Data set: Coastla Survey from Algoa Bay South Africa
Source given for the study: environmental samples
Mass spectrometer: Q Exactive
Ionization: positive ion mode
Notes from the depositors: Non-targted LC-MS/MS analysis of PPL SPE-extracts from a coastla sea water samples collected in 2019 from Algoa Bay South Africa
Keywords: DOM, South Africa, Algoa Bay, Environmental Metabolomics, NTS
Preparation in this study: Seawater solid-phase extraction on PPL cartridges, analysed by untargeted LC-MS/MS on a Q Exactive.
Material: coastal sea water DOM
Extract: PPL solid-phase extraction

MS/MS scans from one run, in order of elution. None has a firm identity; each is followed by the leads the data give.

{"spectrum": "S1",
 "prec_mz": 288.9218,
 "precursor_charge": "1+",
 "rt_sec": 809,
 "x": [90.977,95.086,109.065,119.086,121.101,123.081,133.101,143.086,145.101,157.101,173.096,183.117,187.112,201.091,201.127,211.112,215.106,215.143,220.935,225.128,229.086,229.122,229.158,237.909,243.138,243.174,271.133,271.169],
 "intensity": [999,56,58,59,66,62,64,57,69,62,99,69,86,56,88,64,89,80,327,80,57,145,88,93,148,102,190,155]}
Likely inorganic or metal-containing ion. This scan alone may not settle the call. Estimated probability 0.78.

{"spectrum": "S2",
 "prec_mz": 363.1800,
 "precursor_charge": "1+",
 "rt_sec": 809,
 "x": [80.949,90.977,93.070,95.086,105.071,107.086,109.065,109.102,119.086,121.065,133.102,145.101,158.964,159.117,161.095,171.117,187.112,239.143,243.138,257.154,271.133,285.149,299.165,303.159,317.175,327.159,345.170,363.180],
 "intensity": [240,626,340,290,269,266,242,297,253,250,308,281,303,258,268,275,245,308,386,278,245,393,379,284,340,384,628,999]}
C20H27O6+; most likely C20H26O6 as [M+H]+. No structure assigned. Estimated probability 0.83.
Assigned peaks: 93.070 C7H9+; 95.086 C7H11+; 105.071 C8H9+; 107.086 C8H11+; 109.065 C7H9O+; 109.102 C8H13+; 119.086 C9H11+; 121.065 C8H9O+; 145.101 C11H13+; 159.117 C12H15+; 161.095 C11H13O+; 171.117 C13H15+; 187.112 C13H15O+; 239.143 C17H19O+; 243.138 C16H19O2+; 257.154 C17H21O2+; 271.133 C17H19O3+; 285.149 C18H21O3+; 299.165 C19H23O3+; 303.159 C18H23O4+; 317.175 C19H25O4+; 327.159 C20H23O4+; 345.170 C20H25O5+; 363.180 C20H27O6+ (precursor)

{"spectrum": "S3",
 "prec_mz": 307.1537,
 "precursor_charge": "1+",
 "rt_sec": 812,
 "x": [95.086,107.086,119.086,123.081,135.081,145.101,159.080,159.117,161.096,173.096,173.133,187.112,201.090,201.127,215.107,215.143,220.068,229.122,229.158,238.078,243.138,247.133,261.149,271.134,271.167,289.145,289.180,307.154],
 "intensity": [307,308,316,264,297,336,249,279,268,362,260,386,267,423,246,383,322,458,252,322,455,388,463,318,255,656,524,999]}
C17H23O5+; most likely C17H22O5 as [M+H]+. No structure assigned. Estimated probability 0.77.
Assigned peaks: 95.086 C7H11+; 107.086 C8H11+; 119.086 C9H11+; 123.081 C8H11O+; 145.101 C11H13+; 159.080 C11H11O+; 159.117 C12H15+; 161.096 C11H13O+; 173.096 C12H13O+; 173.133 C13H17+; 187.112 C13H15O+; 201.090 C13H13O2+; 201.127 C14H17O+; 215.107 C14H15O2+; 215.143 C15H19O+; 229.122 C15H17O2+; 243.138 C16H19O2+; 247.133 C15H19O3+; 261.149 C16H21O3+; 271.134 C17H19O3+; 289.145 C17H21O4+; 307.154 C17H23O5+ (precursor)

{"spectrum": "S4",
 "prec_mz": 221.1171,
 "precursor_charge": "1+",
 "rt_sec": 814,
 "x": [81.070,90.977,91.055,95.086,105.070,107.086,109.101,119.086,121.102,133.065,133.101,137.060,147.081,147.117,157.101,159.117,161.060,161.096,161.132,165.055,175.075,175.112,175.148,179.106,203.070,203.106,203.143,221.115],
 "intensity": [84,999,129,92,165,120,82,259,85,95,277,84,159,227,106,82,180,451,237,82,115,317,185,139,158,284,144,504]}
Losses from the precursor: H2O to 203.106, CH2O2 to 175.112, C2H4O2 to 161.096, C2H2O3 to 147.117. By mass alone: 161.132 C12H17+, 159.117 C12H15+, 157.101 C12H13+, 147.117 C11H15+, 137.060 C8H9O2+, 119.086 C9H11+, 109.101 C8H13+, 107.086 C8H11+, 105.070 C8H9+, 95.086 C7H11+.

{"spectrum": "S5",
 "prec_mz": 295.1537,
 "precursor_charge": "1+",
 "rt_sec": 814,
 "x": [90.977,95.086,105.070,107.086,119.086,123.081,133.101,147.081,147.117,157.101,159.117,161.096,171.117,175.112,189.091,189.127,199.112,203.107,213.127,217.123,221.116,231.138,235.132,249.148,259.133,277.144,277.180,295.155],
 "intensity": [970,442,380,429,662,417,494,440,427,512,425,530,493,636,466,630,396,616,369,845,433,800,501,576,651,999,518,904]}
C16H23O5+; most likely C16H22O5 as [M+H]+. No structure assigned. Estimated probability 0.86.
Assigned peaks: 95.086 C7H11+; 105.070 C8H9+; 107.086 C8H11+; 119.086 C9H11+; 123.081 C8H11O+; 147.081 C10H11O+; 147.117 C11H15+; 157.101 C12H13+; 159.117 C12H15+; 161.096 C11H13O+; 171.117 C13H15+; 175.112 C12H15O+; 189.091 C12H13O2+; 189.127 C13H17O+; 199.112 C14H15O+; 203.107 C13H15O2+; 213.127 C15H17O+; 217.123 C14H17O2+; 231.138 C15H19O2+; 249.148 C15H21O3+; 259.133 C16H19O3+; 277.144 C16H21O4+; 295.155 C16H23O5+ (precursor)

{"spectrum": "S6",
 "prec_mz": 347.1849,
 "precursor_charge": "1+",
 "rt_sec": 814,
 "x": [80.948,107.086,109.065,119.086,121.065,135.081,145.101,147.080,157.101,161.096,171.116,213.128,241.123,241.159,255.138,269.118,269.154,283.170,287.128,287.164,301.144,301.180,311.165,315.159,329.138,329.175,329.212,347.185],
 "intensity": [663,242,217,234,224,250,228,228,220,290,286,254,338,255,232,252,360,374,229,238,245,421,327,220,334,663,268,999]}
The ion is C20H27O5+. Estimated probability 0.99.
Assigned peaks: 107.086 C8H11+; 109.065 C7H9O+; 119.086 C9H11+; 121.065 C8H9O+; 145.101 C11H13+; 147.080 C10H11O+; 157.101 C12H13+; 161.096 C11H13O+; 171.116 C13H15+; 213.128 C15H17O+; 241.123 C16H17O2+; 241.159 C17H21O+; 255.138 C17H19O2+; 269.118 C17H17O3+; 269.154 C18H21O2+; 283.170 C19H23O2+; 287.128 C17H19O4+; 287.164 C18H23O3+; 301.144 C18H21O4+; 301.180 C19H25O3+; 311.165 C20H23O3+; 315.159 C19H23O4+; 329.175 C20H25O4+; 347.185 C20H27O5+ (precursor)

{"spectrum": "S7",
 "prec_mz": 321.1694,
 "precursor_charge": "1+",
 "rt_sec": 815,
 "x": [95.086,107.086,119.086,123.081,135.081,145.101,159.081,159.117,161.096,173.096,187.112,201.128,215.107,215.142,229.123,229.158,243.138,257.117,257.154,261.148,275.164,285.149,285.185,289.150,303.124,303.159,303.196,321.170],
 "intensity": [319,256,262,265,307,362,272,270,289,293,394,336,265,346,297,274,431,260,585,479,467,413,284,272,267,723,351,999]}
C18H25O5+; most likely C18H24O5 as [M+H]+. No structure assigned. Estimated probability 0.88.
Assigned peaks: 95.086 C7H11+; 107.086 C8H11+; 119.086 C9H11+; 123.081 C8H11O+; 145.101 C11H13+; 159.081 C11H11O+; 159.117 C12H15+; 161.096 C11H13O+; 173.096 C12H13O+; 187.112 C13H15O+; 201.128 C14H17O+; 215.107 C14H15O2+; 215.142 C15H19O+; 229.123 C15H17O2+; 229.158 C16H21O+; 243.138 C16H19O2+; 257.117 C16H17O3+; 257.154 C17H21O2+; 261.148 C16H21O3+; 275.164 C17H23O3+; 285.149 C18H21O3+; 303.159 C18H23O4+; 321.170 C18H25O5+ (precursor)

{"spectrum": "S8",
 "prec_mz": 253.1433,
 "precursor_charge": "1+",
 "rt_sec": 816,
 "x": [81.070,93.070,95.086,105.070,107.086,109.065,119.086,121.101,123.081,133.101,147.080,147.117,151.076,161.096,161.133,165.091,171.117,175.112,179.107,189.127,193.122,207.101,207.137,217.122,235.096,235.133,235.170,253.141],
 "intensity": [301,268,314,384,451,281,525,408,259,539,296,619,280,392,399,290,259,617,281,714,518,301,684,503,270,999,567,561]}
Losses from the precursor: H2O to 235.133, CH2O2 to 207.137, C2H4O2 to 193.122, CH2O2 + H2O to 189.127. By mass alone: 161.133 C12H17+, 151.076 C9H11O2+, 147.117 C11H15+, 123.081 C8H11O+, 119.086 C9H11+, 109.065 C7H9O+, 107.086 C8H11+, 105.070 C8H9+, 95.086 C7H11+, 93.070 C7H9+.

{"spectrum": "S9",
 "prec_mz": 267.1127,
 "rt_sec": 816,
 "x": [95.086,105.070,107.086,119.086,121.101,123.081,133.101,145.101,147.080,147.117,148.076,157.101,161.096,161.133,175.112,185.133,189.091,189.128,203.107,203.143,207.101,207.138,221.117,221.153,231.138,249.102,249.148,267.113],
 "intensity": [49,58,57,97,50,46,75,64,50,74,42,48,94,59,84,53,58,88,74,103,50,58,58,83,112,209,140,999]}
Losses from the precursor: H2O to 249.102. By mass alone: 161.133 C12H17+, 157.101 C12H13+, 147.117 C11H15+, 145.101 C11H13+, 123.081 C8H11O+, 119.086 C9H11+, 107.086 C8H11+, 105.070 C8H9+, 95.086 C7H11+.

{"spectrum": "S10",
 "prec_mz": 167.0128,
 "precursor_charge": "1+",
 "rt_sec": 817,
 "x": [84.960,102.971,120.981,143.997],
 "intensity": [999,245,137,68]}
Likely inorganic or metal-containing ion. Estimated probability 0.80.

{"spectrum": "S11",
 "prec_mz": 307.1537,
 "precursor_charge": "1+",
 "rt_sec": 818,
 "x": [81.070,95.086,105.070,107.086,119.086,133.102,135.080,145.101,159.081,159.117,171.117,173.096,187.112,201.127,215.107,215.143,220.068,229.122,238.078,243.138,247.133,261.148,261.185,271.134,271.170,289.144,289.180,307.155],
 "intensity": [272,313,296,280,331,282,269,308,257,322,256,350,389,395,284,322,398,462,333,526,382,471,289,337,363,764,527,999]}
C17H23O5+; most likely C17H22O5 as [M+H]+. No structure assigned. Estimated probability 0.78.
Assigned peaks: 81.070 C6H9+; 95.086 C7H11+; 105.070 C8H9+; 107.086 C8H11+; 119.086 C9H11+; 145.101 C11H13+; 159.081 C11H11O+; 159.117 C12H15+; 171.117 C13H15+; 173.096 C12H13O+; 187.112 C13H15O+; 201.127 C14H17O+; 215.107 C14H15O2+; 215.143 C15H19O+; 229.122 C15H17O2+; 243.138 C16H19O2+; 247.133 C15H19O3+; 261.148 C16H21O3+; 271.134 C17H19O3+; 289.144 C17H21O4+; 307.155 C17H23O5+ (precursor)

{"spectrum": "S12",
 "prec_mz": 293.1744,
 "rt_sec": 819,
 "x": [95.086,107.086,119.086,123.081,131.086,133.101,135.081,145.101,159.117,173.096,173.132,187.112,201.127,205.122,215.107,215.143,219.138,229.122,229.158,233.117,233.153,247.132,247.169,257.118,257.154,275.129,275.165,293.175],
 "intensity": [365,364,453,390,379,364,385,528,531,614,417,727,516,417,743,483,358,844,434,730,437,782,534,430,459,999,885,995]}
The ion is C17H25O4+. Estimated probability 1.00.
Assigned peaks: 95.086 C7H11+; 107.086 C8H11+; 119.086 C9H11+; 123.081 C8H11O+; 131.086 C10H11+; 145.101 C11H13+; 159.117 C12H15+; 173.096 C12H13O+; 173.132 C13H17+; 187.112 C13H15O+; 201.127 C14H17O+; 205.122 C13H17O2+; 215.107 C14H15O2+; 215.143 C15H19O+; 219.138 C14H19O2+; 229.122 C15H17O2+; 229.158 C16H21O+; 233.117 C14H17O3+; 233.153 C15H21O2+; 247.132 C15H19O3+; 247.169 C16H23O2+; 257.154 C17H21O2+; 275.165 C17H23O3+; 293.175 C17H25O4+ (precursor)

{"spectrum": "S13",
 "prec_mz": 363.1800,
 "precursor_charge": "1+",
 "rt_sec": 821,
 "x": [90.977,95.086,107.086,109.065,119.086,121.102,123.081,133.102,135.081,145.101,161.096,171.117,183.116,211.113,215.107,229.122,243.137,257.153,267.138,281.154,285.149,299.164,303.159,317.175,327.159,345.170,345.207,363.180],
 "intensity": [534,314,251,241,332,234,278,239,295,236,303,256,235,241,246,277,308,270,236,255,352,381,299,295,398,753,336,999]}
C20H27O6+; most likely C20H26O6 as [M+H]+. No structure assigned. Likely class: Prenol lipids. Estimated probability 0.83.
Structure candidates for C20H26O6 [M+H]+, most likely first: Ailantinol F, CC1=C(O)C(=O)C2C3(C)C(=O)C(O)CC(C)C3CC3OC(=O)CC1C32C: 0.14; other: 0.86
Assigned peaks: 95.086 C7H11+; 107.086 C8H11+; 109.065 C7H9O+; 119.086 C9H11+; 123.081 C8H11O+; 145.101 C11H13+; 161.096 C11H13O+; 171.117 C13H15+; 183.116 C14H15+; 215.107 C14H15O2+; 229.122 C15H17O2+; 243.137 C16H19O2+; 257.153 C17H21O2+; 267.138 C18H19O2+; 281.154 C19H21O2+; 285.149 C18H21O3+; 299.164 C19H23O3+; 303.159 C18H23O4+; 317.175 C19H25O4+; 327.159 C20H23O4+; 345.170 C20H25O5+; 363.180 C20H27O6+ (precursor)

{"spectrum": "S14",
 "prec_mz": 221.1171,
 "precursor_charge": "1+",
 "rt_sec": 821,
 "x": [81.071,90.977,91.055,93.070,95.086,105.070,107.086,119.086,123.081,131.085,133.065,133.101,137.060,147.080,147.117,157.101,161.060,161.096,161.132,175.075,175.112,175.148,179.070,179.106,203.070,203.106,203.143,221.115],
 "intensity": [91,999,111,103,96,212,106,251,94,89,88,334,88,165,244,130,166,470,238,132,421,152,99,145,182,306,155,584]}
Losses from the precursor: H2O to 203.106, CH2O2 to 175.112, C2H4O2 to 161.096, C2H2O3 to 147.117. By mass alone: 161.132 C12H17+, 157.101 C12H13+, 147.117 C11H15+, 137.060 C8H9O2+, 131.085 C10H11+, 123.081 C8H11O+, 119.086 C9H11+, 107.086 C8H11+, 105.070 C8H9+, 95.086 C7H11+.

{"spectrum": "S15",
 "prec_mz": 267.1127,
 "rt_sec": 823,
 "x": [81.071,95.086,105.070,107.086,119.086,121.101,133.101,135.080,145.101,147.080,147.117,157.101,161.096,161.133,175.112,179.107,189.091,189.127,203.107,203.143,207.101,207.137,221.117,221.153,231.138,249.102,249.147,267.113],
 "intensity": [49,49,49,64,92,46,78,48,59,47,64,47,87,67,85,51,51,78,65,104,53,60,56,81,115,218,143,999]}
Losses from the precursor: H2O to 249.102. By mass alone: 161.133 C12H17+, 157.101 C12H13+, 147.117 C11H15+, 145.101 C11H13+, 119.086 C9H11+, 107.086 C8H11+, 105.070 C8H9+, 95.086 C7H11+.

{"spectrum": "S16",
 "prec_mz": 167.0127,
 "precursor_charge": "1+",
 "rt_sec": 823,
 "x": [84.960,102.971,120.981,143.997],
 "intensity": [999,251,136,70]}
Likely inorganic or metal-containing ion. Estimated probability 0.80.

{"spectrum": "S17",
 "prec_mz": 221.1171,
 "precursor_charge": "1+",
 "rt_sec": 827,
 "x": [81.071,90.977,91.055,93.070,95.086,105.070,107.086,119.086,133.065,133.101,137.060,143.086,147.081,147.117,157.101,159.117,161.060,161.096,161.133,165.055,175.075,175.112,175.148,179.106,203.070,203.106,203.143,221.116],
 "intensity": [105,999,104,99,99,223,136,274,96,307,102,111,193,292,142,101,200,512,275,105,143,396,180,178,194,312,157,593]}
Losses from the precursor: H2O to 203.106, CH2O2 to 175.112, C2H4O2 to 161.096, C2H2O3 to 147.117. By mass alone: 161.133 C12H17+, 159.117 C12H15+, 157.101 C12H13+, 147.117 C11H15+, 143.086 C11H11+, 137.060 C8H9O2+, 119.086 C9H11+, 107.086 C8H11+, 105.070 C8H9+, 95.086 C7H11+.

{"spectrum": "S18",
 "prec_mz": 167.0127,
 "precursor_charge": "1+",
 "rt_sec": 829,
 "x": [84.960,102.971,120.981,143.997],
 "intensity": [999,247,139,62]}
Likely inorganic or metal-containing ion. Estimated probability 0.80.

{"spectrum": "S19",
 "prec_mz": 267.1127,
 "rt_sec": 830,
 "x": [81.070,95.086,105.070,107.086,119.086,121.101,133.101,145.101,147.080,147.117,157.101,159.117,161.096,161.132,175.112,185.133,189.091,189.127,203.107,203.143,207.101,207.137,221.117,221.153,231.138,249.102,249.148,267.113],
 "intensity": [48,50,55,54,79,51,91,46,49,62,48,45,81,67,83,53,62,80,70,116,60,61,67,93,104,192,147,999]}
Losses from the precursor: H2O to 249.102. By mass alone: 161.132 C12H17+, 159.117 C12H15+, 157.101 C12H13+, 147.117 C11H15+, 145.101 C11H13+, 119.086 C9H11+, 107.086 C8H11+, 105.070 C8H9+, 95.086 C7H11+.
